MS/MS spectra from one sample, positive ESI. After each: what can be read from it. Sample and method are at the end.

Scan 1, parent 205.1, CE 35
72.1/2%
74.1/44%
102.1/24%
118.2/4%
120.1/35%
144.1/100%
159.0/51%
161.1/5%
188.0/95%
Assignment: Tentative composition C7H13N2O5+. This spectrum alone may not be enough to confirm it. RT 447 s.

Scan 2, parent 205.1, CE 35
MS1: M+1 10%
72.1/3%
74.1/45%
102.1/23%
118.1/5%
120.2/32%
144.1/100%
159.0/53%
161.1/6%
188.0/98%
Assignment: Tentative composition C7H13N2O5+. This spectrum alone may not be enough to confirm it. RT 448 s.

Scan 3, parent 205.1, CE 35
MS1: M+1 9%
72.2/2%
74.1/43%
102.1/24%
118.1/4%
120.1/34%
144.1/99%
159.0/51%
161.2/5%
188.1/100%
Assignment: Tentative composition C7H13N2O5+. This spectrum alone may not be enough to confirm it. RT 450 s.

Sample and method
Organisms in the study include: Glycyrrhiza glabra, Glycyrrhiza pallidiflora, Glycyrrhiza uralensis
MS platform: LTQ-FT (Thermo Fisher Scientific)
Sample metadata: isolate: KDRI2022_SE34_GU0001; organism: Glycyrrhiza uralensis; tissue: leaf
Data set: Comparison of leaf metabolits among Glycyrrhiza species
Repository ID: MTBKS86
